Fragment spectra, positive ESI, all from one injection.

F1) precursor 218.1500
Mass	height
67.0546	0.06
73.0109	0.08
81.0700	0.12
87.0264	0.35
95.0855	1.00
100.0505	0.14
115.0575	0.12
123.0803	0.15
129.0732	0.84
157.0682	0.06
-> Best ion formula, uncertain: C9H20N3O3+. Retention time: 1.5 min.
Peaks: m/z 67.0546 C5H7+ | m/z 81.0700 C6H9+ | m/z 95.0855 C7H11+ | m/z 100.0505 C3H6N3O+ | m/z 123.0803 C8H11O+

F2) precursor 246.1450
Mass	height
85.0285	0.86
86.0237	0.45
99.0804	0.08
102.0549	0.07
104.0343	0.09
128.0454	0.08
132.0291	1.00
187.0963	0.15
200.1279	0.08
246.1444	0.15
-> Best ion formula, uncertain: C10H20N3O4+. Retention time: 1.6 min.
Peaks: m/z 85.0285 C4H5O2+ | m/z 86.0237 C3H4NO2+ | m/z 99.0804 C6H11O+ | m/z 102.0549 C4H8NO2+ | m/z 104.0343 C3H6NO3+ | m/z 128.0454 C4H6N3O2+ | m/z 132.0291 C4H6NO4+ | m/z 187.0963 C9H15O4+ | m/z 246.1444 C10H20N3O4+ (precursor)

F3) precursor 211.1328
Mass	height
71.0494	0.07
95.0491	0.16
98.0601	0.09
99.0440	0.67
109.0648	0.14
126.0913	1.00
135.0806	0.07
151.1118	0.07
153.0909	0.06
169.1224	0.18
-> C12H19O3+; most likely C12H18O3 as [M+H]+. No structure assigned. Retention time: 1.9 min.
Peaks: m/z 71.0494 C4H7O+ | m/z 95.0491 C6H7O+ | m/z 99.0440 C5H7O2+ | m/z 109.0648 C7H9O+ | m/z 135.0806 C9H11O+ | m/z 151.1118 C10H15O+ | m/z 153.0909 C9H13O2+ | m/z 169.1224 C10H17O2+

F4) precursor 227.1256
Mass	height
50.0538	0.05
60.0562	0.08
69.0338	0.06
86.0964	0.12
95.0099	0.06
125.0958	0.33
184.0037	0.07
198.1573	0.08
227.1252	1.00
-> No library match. Formula: undetermined. Small ions: 125.0958 C8H13O+, 86.0964 C5H12N+. Possible markers: 86.0964 (leucine or isoleucine immonium). Retention time: 1.7 min.

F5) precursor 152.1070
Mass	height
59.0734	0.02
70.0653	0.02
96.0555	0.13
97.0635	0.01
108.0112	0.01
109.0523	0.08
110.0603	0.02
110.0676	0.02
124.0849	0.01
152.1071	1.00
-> Best ion formula, uncertain: C9H14NO+. Retention time: 1.5 min.

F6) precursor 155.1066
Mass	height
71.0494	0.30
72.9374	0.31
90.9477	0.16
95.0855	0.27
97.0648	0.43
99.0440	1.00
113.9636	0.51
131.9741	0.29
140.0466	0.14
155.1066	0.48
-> C9H15O2+; most likely C9H14O2 as [M+H]+. No structure assigned. Retention time: 1.5 min.
Peaks: m/z 71.0494 C4H7O+ | m/z 95.0855 C7H11+ | m/z 97.0648 C6H9O+ | m/z 99.0440 C5H7O2+ | m/z 155.1066 C9H15O2+ (precursor)

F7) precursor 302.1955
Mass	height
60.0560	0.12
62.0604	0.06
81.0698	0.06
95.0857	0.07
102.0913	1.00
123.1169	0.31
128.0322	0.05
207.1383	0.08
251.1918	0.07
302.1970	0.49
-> [M+H]+ of C15H27NO5; a weak lead is CC1(C)CC(OC(=O)CCC(=O)O)CC(C)(C)N1CCO or something close to it. Retention time: 1.9 min.
Chance of each structure for C15H27NO5 [M+H]+: CC1(C)CC(OC(=O)CCC(=O)O)CC(C)(C)N1CCO 0.40 | something else 0.60
Peaks: m/z 62.0604 C2H8NO+ | m/z 81.0698 C6H9+ | m/z 95.0857 C7H11+ | m/z 102.0913 C5H12NO+ | m/z 123.1169 C9H15+ | m/z 207.1383 C13H19O2+ | m/z 302.1970 C15H28NO5+ (precursor)

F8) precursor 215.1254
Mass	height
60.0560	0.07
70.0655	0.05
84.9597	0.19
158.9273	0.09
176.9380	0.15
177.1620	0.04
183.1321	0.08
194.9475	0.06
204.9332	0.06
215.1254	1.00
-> Likely inorganic or metal-containing ion. Retention time: 1.8 min.

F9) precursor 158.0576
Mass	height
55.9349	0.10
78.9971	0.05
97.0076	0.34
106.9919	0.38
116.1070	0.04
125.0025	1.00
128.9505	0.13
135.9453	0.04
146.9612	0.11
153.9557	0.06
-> The ion is C8H9NNaO+. This ion alone may not settle the call. Much of the strong signal is not assigned to this ion. Retention time: 1.6 min.

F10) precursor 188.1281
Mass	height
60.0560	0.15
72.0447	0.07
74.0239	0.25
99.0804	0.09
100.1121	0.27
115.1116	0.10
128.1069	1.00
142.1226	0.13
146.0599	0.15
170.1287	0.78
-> [M+H]+ of C9H17NO3; best candidate, uncertain: 2-amino-4-oxononanoic acid, CCCCCC(=O)CC(N)C(=O)O. Retention time: 1.6 min.
Chance of each structure for C9H17NO3 [M+H]+: 2-amino-4-oxononanoic acid, CCCCCC(=O)CC(N)C(=O)O 0.55 | something else 0.45
Peaks: m/z 72.0447 C3H6NO+ | m/z 74.0239 C2H4NO2+ | m/z 99.0804 C6H11O+ | m/z 100.1121 C6H14N+ | m/z 115.1116 C7H15O+ | m/z 128.1069 C7H14NO+ | m/z 142.1226 C8H16NO+

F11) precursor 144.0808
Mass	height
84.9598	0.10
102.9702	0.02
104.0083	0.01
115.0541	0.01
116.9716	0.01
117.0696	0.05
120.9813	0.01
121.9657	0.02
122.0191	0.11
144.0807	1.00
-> The ion is C10H10N+. This scan alone may not settle the call. Retention time: 1.6 min.

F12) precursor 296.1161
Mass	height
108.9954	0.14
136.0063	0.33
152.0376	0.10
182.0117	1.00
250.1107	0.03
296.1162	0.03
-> C11H22NO6S+; most likely C11H21NO6S as [M+H]+. No structure assigned. Class: Carboxylic acids and derivatives. Retention time: 1.5 min.
Chance of each structure for C11H21NO6S [M+H]+: CCCCCC(=O)CC(NCCS(=O)(=O)O)C(=O)O (in silico) 0.19 | something else 0.81
Peaks: m/z 108.9954 C2H5O3S+ | m/z 136.0063 C3H6NO3S+ | m/z 152.0376 C4H10NO3S+ | m/z 182.0117 C4H8NO5S+ | m/z 296.1162 C11H22NO6S+ (precursor)

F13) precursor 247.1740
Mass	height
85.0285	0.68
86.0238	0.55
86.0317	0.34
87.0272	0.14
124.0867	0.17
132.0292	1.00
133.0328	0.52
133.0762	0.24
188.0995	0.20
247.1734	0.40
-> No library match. Formula: undetermined. Mass differences fit C3H9N to 188.0995. Retention time: 1.7 min.

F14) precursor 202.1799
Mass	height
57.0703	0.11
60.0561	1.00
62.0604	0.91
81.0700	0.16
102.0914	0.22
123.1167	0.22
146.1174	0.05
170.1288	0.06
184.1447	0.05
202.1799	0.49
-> [M+H]+ of C11H23NO2; a weak lead is 4-Hydroxy-1-(2-hydroxyethyl)-2,2,6,6-tetramethylpiperidine, CC1(C)CC(O)CC(C)(C)N1CCO or something close to it. Retention time: 1.6 min.
Chance of each structure for C11H23NO2 [M+H]+: 4-Hydroxy-1-(2-hydroxyethyl)-2,2,6,6-tetramethylpiperidine, CC1(C)CC(O)CC(C)(C)N1CCO 0.44 | something else 0.56
Peaks: m/z 57.0703 C4H9+ | m/z 62.0604 C2H8NO+ | m/z 81.0700 C6H9+ | m/z 102.0914 C5H12NO+ | m/z 123.1167 C9H15+ | m/z 146.1174 C7H16NO2+ | m/z 202.1799 C11H24NO2+ (precursor)

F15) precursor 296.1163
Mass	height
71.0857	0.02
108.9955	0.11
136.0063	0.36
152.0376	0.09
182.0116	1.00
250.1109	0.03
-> C11H22NO6S+; most likely C11H21NO6S as [M+H]+. No structure assigned. Class: Carboxylic acids and derivatives. Retention time: 1.9 min.
Chance of each structure for C11H21NO6S [M+H]+: CCCCCC(=O)CC(NCCS(=O)(=O)O)C(=O)O (in silico) 0.19 | something else 0.81
Peaks: m/z 108.9955 C2H5O3S+ | m/z 136.0063 C3H6NO3S+ | m/z 152.0376 C4H10NO3S+ | m/z 182.0116 C4H8NO5S+

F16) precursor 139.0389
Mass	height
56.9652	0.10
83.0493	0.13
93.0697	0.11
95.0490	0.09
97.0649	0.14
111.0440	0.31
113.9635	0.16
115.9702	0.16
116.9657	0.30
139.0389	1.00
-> C7H7O3+; most likely C7H6O3 as [M+H]+. No structure assigned. Retention time: 1.5 min.

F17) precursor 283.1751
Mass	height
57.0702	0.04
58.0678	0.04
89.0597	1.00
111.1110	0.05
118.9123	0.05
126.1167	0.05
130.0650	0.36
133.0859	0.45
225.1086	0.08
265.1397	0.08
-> [M+H]+ of C12H26O7; best candidate, uncertain: Hexaethylene glycol, OCCOCCOCCOCCOCCOCCO. Class: Organooxygen compounds. This scan alone may not settle the call. Retention time: 1.8 min.
Chance of each structure for C12H26O7 [M+H]+: Hexaethylene glycol, OCCOCCOCCOCCOCCOCCO 0.58 | something else 0.42
Peaks: m/z 57.0702 C4H9+ | m/z 89.0597 C4H9O2+ | m/z 133.0859 C6H13O3+

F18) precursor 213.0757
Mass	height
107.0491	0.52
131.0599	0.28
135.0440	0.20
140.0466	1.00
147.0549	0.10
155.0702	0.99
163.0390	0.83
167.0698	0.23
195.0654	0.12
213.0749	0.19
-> Likely Danielone, COc1cc(C(=O)CO)cc(OC)c1O (C10H12O5, [M+H]+). Class: Organooxygen compounds. Retention time: 1.8 min.
Chance of each structure for C10H12O5 [M+H]+: Danielone, COc1cc(C(=O)CO)cc(OC)c1O 0.74 | something else 0.26
Peaks: m/z 107.0491 C7H7O+ | m/z 135.0440 C8H7O2+ methylenedioxybenzyl or methoxybenzoyl | m/z 140.0466 C7H8O3+• | m/z 155.0702 C8H11O3+ | m/z 163.0390 C9H7O3+ | m/z 167.0698 C9H11O3+ | m/z 195.0654 C10H11O4+ | m/z 213.0749 C10H13O5+ (precursor)

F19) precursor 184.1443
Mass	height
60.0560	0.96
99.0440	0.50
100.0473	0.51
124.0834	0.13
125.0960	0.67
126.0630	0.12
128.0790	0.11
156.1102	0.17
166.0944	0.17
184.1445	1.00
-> The ion is C9H18N3O+. This ion alone may not settle the call. Retention time: 1.4 min.

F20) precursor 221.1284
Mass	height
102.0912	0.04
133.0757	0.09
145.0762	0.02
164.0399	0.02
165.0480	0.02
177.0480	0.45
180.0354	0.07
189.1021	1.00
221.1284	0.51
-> C12H17N2O2+; most likely C12H16N2O2 as [M+H]+. No structure assigned. Retention time: 1.8 min.
Peaks: m/z 133.0757 C8H9N2+ | m/z 189.1021 C11H13N2O+ | m/z 221.1284 C12H17N2O2+ (precursor)

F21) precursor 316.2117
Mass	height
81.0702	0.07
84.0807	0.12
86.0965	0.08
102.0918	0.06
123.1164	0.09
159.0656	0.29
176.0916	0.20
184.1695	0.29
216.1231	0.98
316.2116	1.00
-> [M+H]+ of C16H29NO5; best candidate, uncertain: COC(=O)CCC(=O)OCCN1C(C)(C)CC(O)CC1(C)C. Retention time: 1.6 min.
Chance of each structure for C16H29NO5 [M+H]+: COC(=O)CCC(=O)OCCN1C(C)(C)CC(O)CC1(C)C 0.63 | C=C(CC(=O)OC)OOCCN1C(C)(C)CC(O)CC1(C)C 0.06 | COC(=O)CCC(=O)OCCN1C(C)(C)CCC(O)C1(C)C 0.03 | something else 0.28
Peaks: m/z 81.0702 C6H9+ | m/z 84.0807 C5H10N+ | m/z 86.0965 C5H12N+ | m/z 102.0918 C5H12NO+ | m/z 123.1164 C9H15+ | m/z 159.0656 C7H11O4+ | m/z 176.0916 C7H14NO4+ | m/z 184.1695 C11H22NO+ | m/z 216.1231 C10H18NO4+ | m/z 316.2116 C16H30NO5+ (precursor)

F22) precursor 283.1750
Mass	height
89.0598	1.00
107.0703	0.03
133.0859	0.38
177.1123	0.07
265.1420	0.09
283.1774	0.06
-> Likely Hexaethylene glycol, OCCOCCOCCOCCOCCOCCO (C12H26O7, [M+H]+). Class: Organooxygen compounds. Retention time: 1.5 min.
Chance of each structure for C12H26O7 [M+H]+: Hexaethylene glycol, OCCOCCOCCOCCOCCOCCO 0.83 | something else 0.17
Peaks: m/z 89.0598 C4H9O2+ | m/z 133.0859 C6H13O3+ | m/z 177.1123 C8H17O4+ | m/z 283.1774 C12H27O7+ (precursor)

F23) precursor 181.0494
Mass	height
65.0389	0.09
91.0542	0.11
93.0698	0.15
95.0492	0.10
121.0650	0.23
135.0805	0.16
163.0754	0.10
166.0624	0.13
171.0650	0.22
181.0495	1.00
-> Likely Syringic acid, COc1cc(C(=O)O)cc(OC)c1O or a close isomer (C9H10O5, [M+H-H2O]+). Retention time: 1.4 min.
Chance of each structure for C9H10O5 [M+H-H2O]+: Syringic acid, COc1cc(C(=O)O)cc(OC)c1O 0.49 | 3-Hydroxy-4,5-dimethoxybenzoic acid, COc1cc(C(=O)O)cc(O)c1OC 0.04 | something else 0.47
Peaks: m/z 65.0389 C5H5+ | m/z 91.0542 C7H7+ | m/z 93.0698 C7H9+ | m/z 95.0492 C6H7O+ | m/z 181.0495 C9H9O4+ (precursor)

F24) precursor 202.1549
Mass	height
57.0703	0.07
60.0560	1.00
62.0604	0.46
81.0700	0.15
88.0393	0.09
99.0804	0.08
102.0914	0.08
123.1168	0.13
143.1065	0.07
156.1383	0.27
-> C9H20N3O2+; most likely C9H19N3O2 as [M+H]+. No structure assigned. Retention time: 1.9 min.
Peaks: m/z 57.0703 C4H9+ | m/z 62.0604 C2H8NO+ | m/z 81.0700 C6H9+ | m/z 88.0393 C3H6NO2+ | m/z 99.0804 C6H11O+ | m/z 102.0914 C5H12NO+ | m/z 143.1065 C8H15O2+

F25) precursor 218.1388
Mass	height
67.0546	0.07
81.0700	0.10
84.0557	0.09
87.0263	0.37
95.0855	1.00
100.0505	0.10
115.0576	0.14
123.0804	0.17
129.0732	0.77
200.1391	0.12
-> Best ion formula, uncertain: C10H20NO4+. Retention time: 1.4 min.

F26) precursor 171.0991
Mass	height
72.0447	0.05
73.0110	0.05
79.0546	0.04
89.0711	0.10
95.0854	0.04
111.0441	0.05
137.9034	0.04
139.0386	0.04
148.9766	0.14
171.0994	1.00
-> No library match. Formula: undetermined. Small ions: 111.0441 C6H7O2+. Retention time: 1.5 min.

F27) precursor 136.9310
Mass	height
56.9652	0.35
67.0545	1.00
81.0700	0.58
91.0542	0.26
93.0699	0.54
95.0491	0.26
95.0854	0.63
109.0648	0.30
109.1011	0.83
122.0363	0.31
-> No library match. Formula: undetermined. Mass differences fit HPO3 to 56.9652. Retention time: 1.4 min.

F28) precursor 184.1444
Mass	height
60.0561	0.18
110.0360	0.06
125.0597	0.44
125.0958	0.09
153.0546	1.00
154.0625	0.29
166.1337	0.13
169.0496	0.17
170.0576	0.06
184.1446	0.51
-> Best ion formula, uncertain: C9H18N3O+. This scan alone may not settle the call. Much of the strong signal is not assigned to this ion. Retention time: 1.9 min.

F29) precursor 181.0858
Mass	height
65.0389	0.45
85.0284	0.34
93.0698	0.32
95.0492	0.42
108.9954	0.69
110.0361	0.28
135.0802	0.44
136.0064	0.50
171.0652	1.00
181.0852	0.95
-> The ion is C10H13O3+. Retention time: 1.6 min.
Peaks: m/z 65.0389 C5H5+ | m/z 85.0284 C4H5O2+ | m/z 93.0698 C7H9+ | m/z 95.0492 C6H7O+ | m/z 110.0361 C6H6O2+• | m/z 135.0802 C9H11O+ | m/z 181.0852 C10H13O3+ (precursor)

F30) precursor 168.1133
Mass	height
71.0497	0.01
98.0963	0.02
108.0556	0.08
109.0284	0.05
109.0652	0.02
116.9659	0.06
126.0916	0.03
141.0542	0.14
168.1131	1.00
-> Best ion formula, uncertain: C8H14N3O+. This ion alone may not settle the call. Retention time: 1.7 min.

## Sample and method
Source given for the study: environmental samples
Instrument: Q Exactive
Method: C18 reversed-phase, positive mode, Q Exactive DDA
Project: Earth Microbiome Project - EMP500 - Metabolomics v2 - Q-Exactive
